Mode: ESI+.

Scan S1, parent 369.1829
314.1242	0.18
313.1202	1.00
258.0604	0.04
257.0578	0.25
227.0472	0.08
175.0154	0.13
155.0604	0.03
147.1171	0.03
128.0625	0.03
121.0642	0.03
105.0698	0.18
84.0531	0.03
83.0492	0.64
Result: Best ion formula, uncertain: C21H25N2O4+. Retention time: 900 s.

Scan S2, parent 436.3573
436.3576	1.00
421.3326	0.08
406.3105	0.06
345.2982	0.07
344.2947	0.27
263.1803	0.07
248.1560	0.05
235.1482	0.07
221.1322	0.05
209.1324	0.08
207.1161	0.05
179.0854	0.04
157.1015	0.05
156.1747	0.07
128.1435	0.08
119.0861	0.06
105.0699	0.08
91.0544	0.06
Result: By mass alone: 157.1015 C12H13+, 156.1747 C10H22N+, 128.1435 C8H18N+, 119.0861 C9H11+, 105.0699 C8H9+, 91.0544 C7H7+. Often a marker: 91.0544 (benzyl or tropylium); isomers are possible. Retention time: 912 s.

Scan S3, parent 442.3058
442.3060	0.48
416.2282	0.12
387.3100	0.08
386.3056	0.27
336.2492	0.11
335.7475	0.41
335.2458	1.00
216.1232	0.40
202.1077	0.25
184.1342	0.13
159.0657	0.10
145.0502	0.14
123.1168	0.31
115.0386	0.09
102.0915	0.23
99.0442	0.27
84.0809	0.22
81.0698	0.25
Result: By mass alone: 159.0657 C7H11O4+, 123.1168 C9H15+, 115.0386 C5H7O3+, 102.0915 C5H12NO+, 99.0442 C5H7O2+, 84.0809 C5H10N+, 81.0698 C6H9+. Often a marker: 84.0809 (lysine or pipecolate immonium); isomers are possible. Retention time: 916 s.

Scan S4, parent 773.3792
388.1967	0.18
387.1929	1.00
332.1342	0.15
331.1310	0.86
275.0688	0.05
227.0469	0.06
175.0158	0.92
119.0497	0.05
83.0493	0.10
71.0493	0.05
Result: Possibly a dimer of the ion at 387.1929. By mass alone: 83.0493 C5H7O+, 71.0493 C4H7O+. Retention time: 830 s.

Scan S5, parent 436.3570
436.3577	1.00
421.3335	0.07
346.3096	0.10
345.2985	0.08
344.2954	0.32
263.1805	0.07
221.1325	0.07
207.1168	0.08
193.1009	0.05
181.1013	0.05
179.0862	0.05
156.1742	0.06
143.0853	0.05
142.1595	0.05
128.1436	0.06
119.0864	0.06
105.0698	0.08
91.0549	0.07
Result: Candidate ion formulas, none certain: C30H46NO+, score 0.63. Under C30H46NO+: peaks explained: 344.2954 C23H38NO+, 263.1805 C20H23+, 221.1325 C17H17+, 207.1168 C16H15+, 193.1009 C15H13+, 181.1013 C14H13+, 179.0862 C14H11+, 156.1742 C10H22N+, 143.0853 C11H11+, 142.1595 C9H20N+, 128.1436 C8H18N+, 119.0864 C9H11+, 105.0698 C8H9+, 91.0549 C7H7+. Retention time: 924 s.

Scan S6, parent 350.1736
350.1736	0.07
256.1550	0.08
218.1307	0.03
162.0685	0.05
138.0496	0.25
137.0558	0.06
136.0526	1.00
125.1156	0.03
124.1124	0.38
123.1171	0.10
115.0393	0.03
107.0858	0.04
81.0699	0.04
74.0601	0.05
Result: By mass alone: 124.1124 C8H14N+, 123.1171 C9H15+. Retention time: 921 s.

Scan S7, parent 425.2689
255.1387	0.12 (C17H19O2+)
237.1279	0.06 (C17H17O+)
227.1433	0.13 (C16H19O+)
199.1113	0.06 (C14H15O+)
179.1064	0.06 (C11H15O2+)
159.0812	0.14 (C11H11O+)
143.0858	0.06 (C11H11+)
135.0808	0.11 (C9H11O+)
119.0857	0.14 (C9H11+)
110.1049	0.10
109.1013	1.00 (C8H13+)
107.0858	0.06 (C8H11+)
105.0699	0.14 (C8H9+)
95.0491	0.09 (C6H7O+)
91.0544	0.09 (C7H7+)
81.0702	0.08 (C6H9+)
79.0544	0.10 (C6H7+)
67.0541	0.15 (C5H7+)
Result: [M+H]+ of C27H36O4; a weak lead is Apo-10a(2)-fucoxanthinal, CC(C=CC=O)=CC=CC=C(C)C=CC=C(C)C(=O)CC12OC1(C)CC(O)CC2(C)C or something close to it. Confidence 0.51. Retention time: 926 s.
Possible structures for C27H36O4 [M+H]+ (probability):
- Apo-10a(2)-fucoxanthinal, CC(C=CC=O)=CC=CC=C(C)C=CC=C(C)C(=O)CC12OC1(C)CC(O)CC2(C)C: 0.40
- CC(C=CC=O)=CC=CC=C(C)C=CC=C(C)C(=O)CC(=O)C1(C)CC(O)CC1(C)C (in silico): 0.05
- not listed: 0.55

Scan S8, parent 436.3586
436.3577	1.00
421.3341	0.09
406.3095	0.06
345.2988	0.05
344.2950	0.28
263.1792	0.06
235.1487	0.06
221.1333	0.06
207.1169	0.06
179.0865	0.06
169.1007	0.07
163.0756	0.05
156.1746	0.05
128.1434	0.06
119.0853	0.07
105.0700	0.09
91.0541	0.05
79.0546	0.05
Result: Candidate ion formulas, none certain: C30H46NO+, score 0.39. By mass alone: 156.1746 C10H22N+, 128.1434 C8H18N+, 119.0853 C9H11+, 105.0700 C8H9+, 91.0541 C7H7+, 79.0546 C6H7+. Often a marker: 91.0541 (benzyl or tropylium); isomers are possible. Retention time: 914 s.

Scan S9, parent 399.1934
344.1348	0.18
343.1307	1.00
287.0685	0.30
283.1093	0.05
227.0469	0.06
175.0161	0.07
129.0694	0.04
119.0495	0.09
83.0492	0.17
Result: Candidate ion formulas, none certain: C20H32O6P+, score 0.60; C25H28NaO3+, score 0.13. Top candidate: [M+H]+ of C20H31O6P. Under C20H32O6P+: assigned ions: 343.1307 C16H24O6P+, 287.0685 C12H16O6P+, 283.1093 C14H20O4P+, 227.0469 C10H12O4P+, 175.0161 C6H8O4P+, 129.0694 C10H9+, 119.0495 C8H7O+, 83.0492 C5H7O+. Mass differences fit C4H8 to 343.1307. Retention time: 931 s.

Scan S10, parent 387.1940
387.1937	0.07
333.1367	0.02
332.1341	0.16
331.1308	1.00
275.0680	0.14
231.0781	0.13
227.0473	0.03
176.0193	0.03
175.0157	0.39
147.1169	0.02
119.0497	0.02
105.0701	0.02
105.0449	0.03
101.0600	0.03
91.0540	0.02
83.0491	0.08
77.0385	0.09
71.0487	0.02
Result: Candidate ion formulas, none certain: C19H32O6P+, score 0.09. Mass differences fit C4H8 to 331.1308. By mass alone: 83.0491 C5H7O+, 77.0385 C6H5+. Retention time: 831 s.

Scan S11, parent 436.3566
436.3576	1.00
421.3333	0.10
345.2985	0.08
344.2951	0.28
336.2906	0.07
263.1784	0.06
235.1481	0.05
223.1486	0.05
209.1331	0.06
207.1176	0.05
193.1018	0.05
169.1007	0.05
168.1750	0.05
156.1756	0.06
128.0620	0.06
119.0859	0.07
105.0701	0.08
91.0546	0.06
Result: Candidate ion formulas, none certain: C30H46NO+, score 0.41. By mass alone: 168.1750 C11H22N+, 119.0859 C9H11+, 105.0701 C8H9+, 91.0546 C7H7+. Often a marker: 91.0546 (benzyl or tropylium); isomers are possible. Retention time: 923 s.

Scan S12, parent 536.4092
536.4097	1.00 (C35H54NO3+ (precursor))
445.3508	0.03
444.3485	0.09 (C28H46NO3+ (loss of C7H8))
211.1119	0.04 (C15H15O+)
208.2056	0.04 (C14H26N+)
183.1162	0.03 (C14H15+)
142.1594	0.06 (C9H20N+)
119.0500	0.04 (C8H7O+)
109.1010	0.10 (C8H13+)
93.0694	0.03 (C7H9+)
91.0542	0.03 (C7H7+)
Result: Best ion formula, uncertain: C35H54NO3+. Confidence 0.77. Retention time: 913 s.

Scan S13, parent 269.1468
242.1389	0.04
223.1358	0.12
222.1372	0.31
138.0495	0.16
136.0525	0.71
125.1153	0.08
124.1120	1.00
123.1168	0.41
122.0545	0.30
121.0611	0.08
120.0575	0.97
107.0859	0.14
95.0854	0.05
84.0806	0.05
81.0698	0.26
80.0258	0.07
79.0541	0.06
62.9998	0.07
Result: By mass alone: 124.1120 C8H14N+, 81.0698 C6H9+. Retention time: 841 s.

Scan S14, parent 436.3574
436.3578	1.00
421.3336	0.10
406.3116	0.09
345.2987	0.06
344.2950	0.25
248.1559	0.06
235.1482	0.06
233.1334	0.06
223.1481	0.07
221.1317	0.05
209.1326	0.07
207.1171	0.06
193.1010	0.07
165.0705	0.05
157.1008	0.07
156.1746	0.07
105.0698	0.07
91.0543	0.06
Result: Candidate ion formulas, none certain: C30H46NO+, score 0.87. Under C30H46NO+: assigned ions: 406.3116 C28H40NO+, 344.2950 C23H38NO+, 235.1482 C18H19+, 233.1334 C18H17+, 223.1481 C17H19+, 209.1326 C16H17+, 207.1171 C16H15+, 193.1010 C15H13+, 165.0705 C13H9+, 157.1008 C12H13+, 156.1746 C10H22N+, 105.0698 C8H9+, 91.0543 C7H7+. Retention time: 911 s.

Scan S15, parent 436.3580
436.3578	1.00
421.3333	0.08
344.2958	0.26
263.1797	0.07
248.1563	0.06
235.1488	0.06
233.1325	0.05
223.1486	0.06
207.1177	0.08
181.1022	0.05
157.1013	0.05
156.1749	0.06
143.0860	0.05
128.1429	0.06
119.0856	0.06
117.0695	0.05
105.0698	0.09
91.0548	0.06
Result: Candidate ion formulas, none certain: C30H46NO+, score 0.88. Under C30H46NO+: fragment formulas: 344.2958 C23H38NO+, 263.1797 C20H23+, 235.1488 C18H19+, 233.1325 C18H17+, 223.1486 C17H19+, 207.1177 C16H15+, 181.1022 C14H13+, 157.1013 C12H13+, 156.1749 C10H22N+, 143.0860 C11H11+, 128.1429 C8H18N+, 119.0856 C9H11+, 117.0695 C9H9+, 105.0698 C8H9+, 91.0548 C7H7+. Retention time: 909 s.

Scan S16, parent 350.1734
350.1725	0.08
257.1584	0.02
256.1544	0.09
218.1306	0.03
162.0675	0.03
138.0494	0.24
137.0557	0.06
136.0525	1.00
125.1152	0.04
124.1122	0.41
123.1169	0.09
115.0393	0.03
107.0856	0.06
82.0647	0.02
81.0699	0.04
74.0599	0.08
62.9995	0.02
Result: By mass alone: 124.1122 C8H14N+, 123.1169 C9H15+, 107.0856 C8H11+, 74.0599 C3H8NO+. Retention time: 918 s.

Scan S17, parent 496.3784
496.3780	1.00 (C32H50NO3+ (precursor))
436.3559	0.05
404.3156	0.12 (C25H42NO3+ (loss of C7H8))
224.2014	0.06 (C14H26NO+)
223.1484	0.05 (C17H19+)
215.1423	0.03
207.1164	0.03 (C16H15+)
193.1015	0.04 (C15H13+)
184.1693	0.09 (C11H22NO+)
183.1172	0.05 (C14H15+)
169.1007	0.04 (C13H13+)
168.1744	0.08 (C11H22N+)
167.0859	0.03 (C13H11+)
156.1744	0.08 (C10H22N+)
156.0922	0.04
143.0856	0.07 (C11H11+)
119.0858	0.07 (C9H11+)
105.0702	0.05 (C8H9+)
Result: Best ion formula, uncertain: C32H50NO3+. Confidence 0.82. Retention time: 932 s.

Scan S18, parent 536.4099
536.4095	1.00 (C35H54NO3+ (precursor))
444.3491	0.07 (C28H46NO3+ (loss of C7H8))
366.2791	0.03 (C25H36NO+)
338.2862	0.03
211.1120	0.06 (C15H15O+)
208.2063	0.03 (C14H26N+)
195.1983	0.02
168.1752	0.03 (C11H22N+)
142.1595	0.05 (C9H20N+)
142.0789	0.03 (C11H10+•)
119.0850	0.03 (C9H11+)
119.0492	0.14 (C8H7O+)
109.1011	0.07 (C8H13+)
107.0857	0.03 (C8H11+)
105.0701	0.03 (C8H9+)
93.0700	0.02 (C7H9+)
91.0544	0.03 (C7H7+)
83.0854	0.03 (C6H11+)
Result: Best ion formula, uncertain: C35H54NO3+. Confidence 0.77. Retention time: 909 s.

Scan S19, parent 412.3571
412.3578	1.00 (C28H46NO+ (precursor))
410.3426	0.39
208.2067	0.04 (C14H26N+)
183.1166	0.04 (C14H15+)
182.1915	0.06 (C12H24N+)
173.1324	0.04 (C13H17+)
157.1020	0.04 (C12H13+)
150.1274	0.06 (C10H16N+)
130.1592	0.04 (C8H20N+)
119.0863	0.07 (C9H11+)
105.0698	0.09 (C8H9+)
94.0649	0.07 (C6H8N+)
91.0541	0.05 (C7H7+)
79.0545	0.04 (C6H7+)
Result: Composition C28H46NO+; not identified further. Confidence 0.99. Retention time: 886 s.
Possible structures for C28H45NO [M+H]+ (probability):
- CC1CCC2C(C)C3C(CC4C5CC=C6CC(O)CCC6(C)C5CC(C)C43C)N2C1: 0.09
- CCCCCCCCNC(=O)C=C(C)C=CC=C(C)C=CC1=C(C)CCCC1(C)C (in silico): 0.05
- CCC1=C(N2CCCCC2)C2(C)CCC3C(C(CC)C=C4CC(O)CCC43C)C2C1: 0.03
- not listed: 0.83

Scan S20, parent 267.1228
136.0522	0.10
124.1124	0.11
123.1163	0.04 (C9H15+)
120.0559	0.17
119.0490	1.00 (C8H7O+)
113.0595	0.06 (C6H9O2+)
91.0542	0.21 (C7H7+)
Result: Likely formula C14H18O5 ([M+H]+, ion C14H19O5+). Confidence 0.82. Retention time: 845 s.

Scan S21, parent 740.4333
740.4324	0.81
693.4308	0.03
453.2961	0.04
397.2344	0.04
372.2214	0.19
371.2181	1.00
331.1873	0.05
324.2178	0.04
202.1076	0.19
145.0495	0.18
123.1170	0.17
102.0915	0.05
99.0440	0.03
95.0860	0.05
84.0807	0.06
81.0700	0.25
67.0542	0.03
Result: Candidate ion formulas, none certain: C37H62N3O12+, score 0.09. By mass alone: 123.1170 C9H15+, 84.0807 C5H10N+, 81.0700 C6H9+. Retention time: 897 s.

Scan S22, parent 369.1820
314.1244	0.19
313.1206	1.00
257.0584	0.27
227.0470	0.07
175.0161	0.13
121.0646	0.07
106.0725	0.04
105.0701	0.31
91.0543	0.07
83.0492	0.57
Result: Best ion formula, uncertain: C21H25N2O4+. This scan alone may not settle the call. Retention time: 897 s.

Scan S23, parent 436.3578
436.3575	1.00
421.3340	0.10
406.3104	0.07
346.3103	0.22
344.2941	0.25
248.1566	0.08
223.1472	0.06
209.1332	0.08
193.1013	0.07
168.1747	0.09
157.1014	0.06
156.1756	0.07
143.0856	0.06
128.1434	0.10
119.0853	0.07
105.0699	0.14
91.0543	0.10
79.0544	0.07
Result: Candidate ion formulas, none certain: C30H46NO+, score 0.86. Under C30H46NO+: peaks explained: 406.3104 C28H40NO+, 346.3103 C23H40NO+, 344.2941 C23H38NO+, 209.1332 C16H17+, 193.1013 C15H13+, 168.1747 C11H22N+, 157.1014 C12H13+, 156.1756 C10H22N+, 143.0856 C11H11+, 128.1434 C8H18N+, 119.0853 C9H11+, 105.0699 C8H9+, 91.0543 C7H7+, 79.0544 C6H7+. Retention time: 929 s.

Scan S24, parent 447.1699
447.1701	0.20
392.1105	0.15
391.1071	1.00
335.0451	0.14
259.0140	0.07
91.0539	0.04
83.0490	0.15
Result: Candidate ion formulas, none certain: C21H27N4O5S+, score 0.58; C29H23N2O3+, score 0.19. Top candidate: [M+H]+ of C21H26N4O5S. Under C21H27N4O5S+: fragments: 391.1071 C17H19N4O5S+, 335.0451 C13H11N4O5S+, 259.0140 C7H7N4O5S+, 91.0539 C7H7+, 83.0490 C5H7O+. Mass differences fit C4H8 to 391.1071. Retention time: 856 s.

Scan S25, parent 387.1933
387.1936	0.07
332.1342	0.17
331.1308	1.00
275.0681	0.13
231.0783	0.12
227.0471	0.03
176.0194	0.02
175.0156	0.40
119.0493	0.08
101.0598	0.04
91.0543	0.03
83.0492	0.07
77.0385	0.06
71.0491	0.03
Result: Best ion formula, uncertain: C21H27N2O5+. This scan alone may not settle the call. Retention time: 828 s.

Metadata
Organism: Pseudo-nitzschia multistriata
Instrument: Bruker Daltonics maXis series
Study design: The marine diatom Pseudo-nitzschia multistriata was studied during sexual reproduction. Vegetative monocultures of two opposite mating types were compared with mixed cultures (cross) at three harvest times. Cell extracts were profiled by untargeted LC-MS/MS.
Material: cell pellet endo-metabolites
Medium: artificial sea water
Study: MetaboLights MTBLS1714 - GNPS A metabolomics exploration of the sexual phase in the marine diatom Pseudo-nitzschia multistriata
